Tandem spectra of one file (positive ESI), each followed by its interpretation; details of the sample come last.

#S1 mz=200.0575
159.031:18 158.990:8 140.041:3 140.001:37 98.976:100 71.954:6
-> Likely calcium adduct ion: CaC7H14NO3+. (p = 0.58). RT = 18.0 min

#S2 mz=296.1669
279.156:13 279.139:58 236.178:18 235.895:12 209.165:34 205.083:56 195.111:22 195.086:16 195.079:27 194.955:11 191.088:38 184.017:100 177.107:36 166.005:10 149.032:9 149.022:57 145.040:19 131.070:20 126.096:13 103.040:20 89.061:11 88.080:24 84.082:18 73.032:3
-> By mass alone: 103.040 C4H7O3+, 89.061 C4H9O2+, 84.082 C5H10N+. Often a marker: 84.082 (lysine or pipecolate immonium); isomers are possible. Formula: undetermined. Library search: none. RT = 17.9 min

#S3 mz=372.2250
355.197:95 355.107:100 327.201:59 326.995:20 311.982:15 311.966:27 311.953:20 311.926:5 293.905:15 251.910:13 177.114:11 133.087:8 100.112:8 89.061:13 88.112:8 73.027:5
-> Ion C15H34NO9+, likely [M+NH4]+ of C15H30O9; structure open. RT = 18.0 min

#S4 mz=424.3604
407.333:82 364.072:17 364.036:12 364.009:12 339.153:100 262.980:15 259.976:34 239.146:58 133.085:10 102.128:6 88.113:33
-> Precursor loses NH3 to 407.333. By mass alone: 102.128 C6H16N+, 88.113 C5H14N+. Formula: undetermined. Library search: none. RT = 15.8 min

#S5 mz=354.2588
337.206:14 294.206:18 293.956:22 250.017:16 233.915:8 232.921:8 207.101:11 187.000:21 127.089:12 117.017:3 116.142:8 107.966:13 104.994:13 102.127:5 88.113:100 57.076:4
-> By mass alone: 102.127 C6H16N+, 88.113 C5H14N+. Formula: undetermined. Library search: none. RT = 14.8 min

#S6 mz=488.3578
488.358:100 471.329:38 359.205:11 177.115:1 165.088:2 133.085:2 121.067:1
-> Tentatively CC(C)(C)CC(C)(C)c1ccc(OCCOCCOCCOCCOCCOCCO)cc1 or a related isomer (C26H46O7, [M+NH4]+). Class: Benzene and substituted derivatives. (p = 0.53). RT = 17.2 min.
Structure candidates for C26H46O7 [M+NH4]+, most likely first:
  CC(C)(C)CC(C)(C)c1ccc(OCCOCCOCCOCCOCCOCCO)cc1 (0.45)
  none of these (0.55)

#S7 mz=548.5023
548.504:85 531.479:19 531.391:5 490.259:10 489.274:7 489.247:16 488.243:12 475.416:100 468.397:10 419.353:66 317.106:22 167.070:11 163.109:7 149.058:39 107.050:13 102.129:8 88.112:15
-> Precursor loses NH3 to 531.479. By mass alone: 88.112 C5H14N+. Formula: undetermined. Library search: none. RT = 17.5 min

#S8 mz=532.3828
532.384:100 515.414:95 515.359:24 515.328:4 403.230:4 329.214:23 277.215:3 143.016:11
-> Precursor loses NH3 to 515.359. Best ion formula, uncertain: C28H54NO8+. RT = 17.1 min

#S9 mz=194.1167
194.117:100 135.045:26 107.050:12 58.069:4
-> Precursor loses C3H9N to 135.045. Peaks explained: 135.045 C8H7O2+, 107.050 C7H7O+. Tentatively (4-carboxyphenyl)methyl-trimethylazanium, C[N+](C)(C)Cc1ccc(C(=O)O)cc1 (C11H16NO2, [M]+). (p = 0.57). RT = 17.8 min.
Structure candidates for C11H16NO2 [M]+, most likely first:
  (4-carboxyphenyl)methyl-trimethylazanium, C[N+](C)(C)Cc1ccc(C(=O)O)cc1 (0.57)
  (3-carboxyphenyl)methyl-trimethylazanium, C[N+](C)(C)Cc1cccc(C(=O)O)c1 (0.06)
  none of these (0.37)

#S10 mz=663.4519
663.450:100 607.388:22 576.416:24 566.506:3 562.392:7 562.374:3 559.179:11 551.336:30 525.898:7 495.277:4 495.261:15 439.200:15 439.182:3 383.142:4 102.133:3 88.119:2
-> Best ion formula, uncertain: C42H64O4P+. This spectrum alone may not be enough to confirm it. RT = 16.8 min

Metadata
Run type: standard
Material: lipid standards
Method: QTOF positive mode
Dataset: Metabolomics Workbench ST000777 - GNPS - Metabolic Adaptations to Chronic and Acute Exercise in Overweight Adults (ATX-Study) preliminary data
